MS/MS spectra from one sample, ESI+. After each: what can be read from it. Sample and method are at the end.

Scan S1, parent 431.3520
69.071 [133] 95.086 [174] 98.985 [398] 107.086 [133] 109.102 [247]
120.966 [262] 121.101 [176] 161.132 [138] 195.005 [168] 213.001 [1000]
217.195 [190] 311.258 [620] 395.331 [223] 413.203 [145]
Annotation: By mass alone: 161.132 C12H17+, 121.101 C9H13+, 109.102 C8H13+, 107.086 C8H11+, 95.086 C7H11+, 69.071 C5H9+. Retention 1211 s.

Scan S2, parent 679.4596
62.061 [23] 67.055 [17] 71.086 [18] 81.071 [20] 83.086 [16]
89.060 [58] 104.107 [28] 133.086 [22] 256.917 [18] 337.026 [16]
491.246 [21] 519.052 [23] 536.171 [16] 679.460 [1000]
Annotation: Ion formula C33H68NaO12+; adduct and structure open. This ion alone may not settle the call. Retention 1174 s.

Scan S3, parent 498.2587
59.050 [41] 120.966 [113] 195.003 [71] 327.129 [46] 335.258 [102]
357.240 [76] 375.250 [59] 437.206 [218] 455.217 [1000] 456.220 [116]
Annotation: Probably LPE 18:3, C23H42NO7P, as [M+Na]+. Retention 1177 s.
Assigned peaks: 455.217 C21H37NaO7P+; 437.206 C21H35NaO6P+; 375.250 C21H36NaO4+; 357.240 C21H34NaO3+; 195.003 C3H9NaO6P+; 59.050 C3H7O+

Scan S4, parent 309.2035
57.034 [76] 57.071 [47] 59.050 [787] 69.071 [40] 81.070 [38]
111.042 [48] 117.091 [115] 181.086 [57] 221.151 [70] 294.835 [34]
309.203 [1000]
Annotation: [M+Na]+ of C16H30O4; best candidate, uncertain: 2,2,4-Trimethyl-1,3-pentadienol diisobutyrate, CC(C)C(=O)OCC(C)(C)C(OC(=O)C(C)C)C(C)C. Retention 1211 s.
Structure candidates for C16H30O4 [M+Na]+, most likely first: 2,2,4-Trimethyl-1,3-pentadienol diisobutyrate, CC(C)C(=O)OCC(C)(C)C(OC(=O)C(C)C)C(C)C: 51%; none of these: 49%
Assigned peaks: 309.203 C16H30NaO4+ (precursor); 221.151 C12H22NaO2+; 117.091 C6H13O2+; 111.042 C4H8NaO2+; 81.070 C6H9+; 69.071 C5H9+; 59.050 C3H7O+; 57.071 C4H9+; 57.034 C3H5O+

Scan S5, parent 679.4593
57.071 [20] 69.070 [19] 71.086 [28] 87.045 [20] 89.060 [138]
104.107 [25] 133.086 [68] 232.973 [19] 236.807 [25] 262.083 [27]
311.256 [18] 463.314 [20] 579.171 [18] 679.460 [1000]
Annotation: [M+Na]+ of C33H68O12; best candidate, uncertain: PPG (11), CC(O)COC(C)COC(C)COC(C)COC(C)COC(C)COC(C)COC(C)COC(C)COC(C)COC(C)CO. Likely class: Organooxygen compounds. This ion alone may not settle the call. Retention 1198 s.
Assigned peaks: 679.460 C33H68NaO12+ (precursor); 311.256 C17H36NaO3+; 133.086 C6H13O3+; 89.060 C4H9O2+; 87.045 C4H7O2+; 71.086 C5H11+; 69.070 C5H9+; 57.071 C4H9+

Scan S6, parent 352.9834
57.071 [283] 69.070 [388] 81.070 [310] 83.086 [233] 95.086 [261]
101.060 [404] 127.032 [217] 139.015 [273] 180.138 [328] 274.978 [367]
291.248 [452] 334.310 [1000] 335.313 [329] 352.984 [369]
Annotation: By mass alone: 101.060 C5H9O2+, 95.086 C7H11+, 83.086 C6H11+, 81.070 C6H9+, 69.070 C5H9+, 57.071 C4H9+. Retention 1151 s.

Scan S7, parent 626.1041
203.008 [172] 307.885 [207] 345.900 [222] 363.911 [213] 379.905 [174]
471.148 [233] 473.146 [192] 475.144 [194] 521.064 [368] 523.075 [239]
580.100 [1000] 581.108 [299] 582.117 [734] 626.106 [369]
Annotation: Losses from the precursor: CO2 to 582.117, CH2O2 to 580.100. Retention 1177 s.

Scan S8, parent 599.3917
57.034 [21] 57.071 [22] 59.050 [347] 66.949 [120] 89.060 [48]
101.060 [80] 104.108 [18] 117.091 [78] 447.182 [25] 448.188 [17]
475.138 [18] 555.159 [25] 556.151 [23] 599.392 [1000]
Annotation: By mass alone: 117.091 C6H13O2+, 104.108 C5H14NO+, 101.060 C5H9O2+, 89.060 C4H9O2+, 59.050 C3H7O+, 57.071 C4H9+, 57.034 C3H5O+. Retention 1211 s.

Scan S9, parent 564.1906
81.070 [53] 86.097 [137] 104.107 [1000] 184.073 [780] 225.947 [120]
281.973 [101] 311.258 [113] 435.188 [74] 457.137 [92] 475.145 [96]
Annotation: Formula candidates: C23H34NO15+ 0.45. By mass alone: 104.107 C5H14NO+, 86.097 C5H12N+, 81.070 C6H9+. Possible markers: 104.107 (choline). Retention 1201 s.

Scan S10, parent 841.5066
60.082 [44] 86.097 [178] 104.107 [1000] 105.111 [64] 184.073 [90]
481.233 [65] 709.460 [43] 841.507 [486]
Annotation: By mass alone: 104.107 C5H14NO+, 86.097 C5H12N+. Possible markers: 104.107 (choline). Retention 1095 s.

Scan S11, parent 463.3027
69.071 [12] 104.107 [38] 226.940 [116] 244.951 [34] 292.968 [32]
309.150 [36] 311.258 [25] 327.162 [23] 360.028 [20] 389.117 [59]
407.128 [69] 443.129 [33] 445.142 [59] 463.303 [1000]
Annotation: Ion formula C25H44NaO6+; adduct and structure open. This ion alone may not settle the call. Retention 1124 s.

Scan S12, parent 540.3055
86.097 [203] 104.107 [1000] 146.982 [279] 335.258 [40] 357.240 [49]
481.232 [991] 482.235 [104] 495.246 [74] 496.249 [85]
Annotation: Ion C26H48NNaO7P+, likely [M+Na]+ of C26H48NO7P; structure open. Likely class: Glycerophospholipids. Retention 1112 s.
Assigned peaks: 481.232 C23H39NaO7P+; 146.982 C2H5NaO4P+; 104.107 C5H14NO+; 86.097 C5H12N+

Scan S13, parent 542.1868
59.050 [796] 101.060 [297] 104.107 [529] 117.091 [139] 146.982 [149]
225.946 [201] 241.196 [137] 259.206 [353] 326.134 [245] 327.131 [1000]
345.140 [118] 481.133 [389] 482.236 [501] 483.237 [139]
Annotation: By mass alone: 117.091 C6H13O2+, 104.107 C5H14NO+, 101.060 C5H9O2+, 59.050 C3H7O+. Possible markers: 104.107 (choline). Retention 1151 s.

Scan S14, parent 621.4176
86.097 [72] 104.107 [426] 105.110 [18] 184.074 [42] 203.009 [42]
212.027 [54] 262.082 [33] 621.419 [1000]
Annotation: By mass alone: 104.107 C5H14NO+, 86.097 C5H12N+. Possible markers: 104.107 (choline). Retention 1105 s.

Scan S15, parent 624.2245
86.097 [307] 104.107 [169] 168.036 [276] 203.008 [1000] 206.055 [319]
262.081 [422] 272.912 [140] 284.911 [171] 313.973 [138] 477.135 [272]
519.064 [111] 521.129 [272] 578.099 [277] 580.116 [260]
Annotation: By mass alone: 104.107 C5H14NO+, 86.097 C5H12N+. Possible markers: 104.107 (choline). Retention 1124 s.

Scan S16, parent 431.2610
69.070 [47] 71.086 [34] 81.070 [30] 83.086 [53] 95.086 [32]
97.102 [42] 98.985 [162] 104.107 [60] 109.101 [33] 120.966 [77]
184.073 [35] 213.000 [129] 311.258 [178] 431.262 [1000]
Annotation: By mass alone: 109.101 C8H13+, 104.107 C5H14NO+, 97.102 C7H13+, 95.086 C7H11+, 83.086 C6H11+, 81.070 C6H9+, 71.086 C5H11+, 69.070 C5H9+. Possible markers: 104.107 (choline). Retention 1105 s.

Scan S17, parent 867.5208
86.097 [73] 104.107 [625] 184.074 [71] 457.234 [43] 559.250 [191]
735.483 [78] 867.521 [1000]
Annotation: Losses from the precursor: C5H8O4 to 735.483. By mass alone: 104.107 C5H14NO+, 86.097 C5H12N+. Possible markers: 104.107 (choline). Retention 1103 s.

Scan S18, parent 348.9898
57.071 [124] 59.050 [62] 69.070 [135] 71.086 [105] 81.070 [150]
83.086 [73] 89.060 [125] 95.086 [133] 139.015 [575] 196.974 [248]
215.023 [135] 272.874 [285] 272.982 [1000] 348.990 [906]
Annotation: Likely Tris(1-chloro-2-propyl)phosphate, CC(CCl)OP(=O)(OC(C)CCl)OC(C)CCl or a close isomer (C9H18Cl3O4P, [M+Na]+). Likely class: Organic phosphoric acids and derivatives. Retention 1213 s.
Structure candidates for C9H18Cl3O4P [M+Na]+, most likely first: Tris(1-chloro-2-propyl)phosphate, CC(CCl)OP(=O)(OC(C)CCl)OC(C)CCl: 25%; bis(1-chloropropan-2-yl) 2-chloropropyl phosphate, CC(Cl)COP(=O)(OC(C)CCl)OC(C)CCl: 6%; Tris(2-chloropropyl) phosphate, CC(Cl)COP(=O)(OCC(C)Cl)OCC(C)Cl: 6%; Tris(3-chloropropyl) phosphate, O=P(OCCCCl)(OCCCCl)OCCCCl: 5%; none of these: 58%
Assigned peaks: 348.990 C9H18Cl3NaO4P+ (precursor); 95.086 C7H11+; 83.086 C6H11+; 81.070 C6H9+; 71.086 C5H11+; 69.070 C5H9+; 59.050 C3H7O+; 57.071 C4H9+

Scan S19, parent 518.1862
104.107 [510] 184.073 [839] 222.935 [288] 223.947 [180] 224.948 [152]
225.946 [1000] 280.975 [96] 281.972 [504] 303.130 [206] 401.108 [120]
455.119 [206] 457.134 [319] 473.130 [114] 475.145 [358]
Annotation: Losses from the precursor: C2H7N to 473.130. By mass alone: 104.107 C5H14NO+. Possible markers: 104.107 (choline). Retention 1199 s.

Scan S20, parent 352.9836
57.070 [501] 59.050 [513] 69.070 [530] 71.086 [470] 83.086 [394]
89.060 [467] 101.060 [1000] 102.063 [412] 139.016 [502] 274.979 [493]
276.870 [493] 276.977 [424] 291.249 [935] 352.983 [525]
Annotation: By mass alone: 101.060 C5H9O2+, 89.060 C4H9O2+, 83.086 C6H11+, 71.086 C5H11+, 69.070 C5H9+, 59.050 C3H7O+, 57.070 C4H9+. Possible markers: 89.060 (polyethylene glycol unit). Retention 1118 s.

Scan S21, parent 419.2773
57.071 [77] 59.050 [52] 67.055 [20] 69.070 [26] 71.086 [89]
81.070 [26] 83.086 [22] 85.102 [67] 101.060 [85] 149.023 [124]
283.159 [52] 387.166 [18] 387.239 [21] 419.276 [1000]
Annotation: Formula candidates: C25H39O5+ 0.30. By mass alone: 101.060 C5H9O2+, 85.102 C6H13+, 83.086 C6H11+, 81.070 C6H9+, 71.086 C5H11+, 69.070 C5H9+, 67.055 C5H7+, 59.050 C3H7O+, 57.071 C4H9+. Retention 1206 s.

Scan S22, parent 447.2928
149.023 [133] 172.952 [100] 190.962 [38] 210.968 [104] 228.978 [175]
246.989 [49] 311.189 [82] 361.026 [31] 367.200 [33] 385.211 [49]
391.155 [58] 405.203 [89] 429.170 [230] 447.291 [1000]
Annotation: Tentative composition C21H44NaO8+. This ion alone may not settle the call. Retention 1173 s.

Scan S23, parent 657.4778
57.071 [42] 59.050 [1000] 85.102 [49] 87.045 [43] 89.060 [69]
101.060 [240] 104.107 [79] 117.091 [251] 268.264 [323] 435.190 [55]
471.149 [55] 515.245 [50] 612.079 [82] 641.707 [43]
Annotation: [M+H]+ of C33H68O12; best candidate, uncertain: PPG (11), CC(O)COC(C)COC(C)COC(C)COC(C)COC(C)COC(C)COC(C)COC(C)COC(C)COC(C)CO. Likely class: Organooxygen compounds. Retention 1206 s.
Structure candidates for C33H68O12 [M+H]+, most likely first: PPG (11), CC(O)COC(C)COC(C)COC(C)COC(C)COC(C)COC(C)COC(C)COC(C)COC(C)COC(C)CO: 66%; none of these: 34%
Assigned peaks: 117.091 C6H13O2+; 101.060 C5H9O2+; 89.060 C4H9O2+; 87.045 C4H7O2+; 85.102 C6H13+; 59.050 C3H7O+; 57.071 C4H9+

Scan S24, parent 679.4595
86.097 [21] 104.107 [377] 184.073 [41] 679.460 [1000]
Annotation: Tentative composition C33H68NaO12+. This ion alone may not settle the call. Retention 1106 s.

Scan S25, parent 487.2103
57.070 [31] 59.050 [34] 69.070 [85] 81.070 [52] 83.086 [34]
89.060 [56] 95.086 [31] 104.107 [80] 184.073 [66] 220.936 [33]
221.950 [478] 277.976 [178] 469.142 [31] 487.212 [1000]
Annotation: By mass alone: 104.107 C5H14NO+, 95.086 C7H11+, 89.060 C4H9O2+, 83.086 C6H11+, 81.070 C6H9+, 69.070 C5H9+, 59.050 C3H7O+, 57.070 C4H9+. Possible markers: 104.107 (choline). Retention 1215 s.

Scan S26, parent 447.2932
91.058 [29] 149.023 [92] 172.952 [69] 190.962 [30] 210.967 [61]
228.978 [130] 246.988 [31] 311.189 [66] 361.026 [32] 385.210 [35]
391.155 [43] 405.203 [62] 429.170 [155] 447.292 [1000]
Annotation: Tentative composition C21H44NaO8+. This ion alone may not settle the call. Retention 1194 s.

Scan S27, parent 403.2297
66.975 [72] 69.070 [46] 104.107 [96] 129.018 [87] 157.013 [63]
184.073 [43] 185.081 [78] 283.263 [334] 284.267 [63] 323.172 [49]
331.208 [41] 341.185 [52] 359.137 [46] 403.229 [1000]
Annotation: By mass alone: 104.107 C5H14NO+, 69.070 C5H9+. Possible markers: 104.107 (choline). Retention 1104 s.

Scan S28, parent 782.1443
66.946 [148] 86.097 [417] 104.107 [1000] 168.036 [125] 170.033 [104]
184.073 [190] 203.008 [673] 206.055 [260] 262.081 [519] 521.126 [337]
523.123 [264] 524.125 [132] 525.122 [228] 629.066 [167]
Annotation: By mass alone: 104.107 C5H14NO+, 86.097 C5H12N+. Possible markers: 104.107 (choline). Retention 1105 s.

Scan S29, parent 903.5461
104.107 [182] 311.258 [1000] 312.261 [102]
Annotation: Probably LPE 16:1, C21H42NO7P, as [2M+H]+. This ion alone may not settle the call. Retention 1123 s.
Assigned peaks: 311.258 C19H35O3+; 104.107 C5H14NO+

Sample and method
Organism: Bathymodiolus azoricus
Mass spectrometer: Q Exactive
Preparation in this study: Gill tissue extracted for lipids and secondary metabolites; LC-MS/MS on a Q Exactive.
Material: gill tissue
Study: Bathymodiolus comp
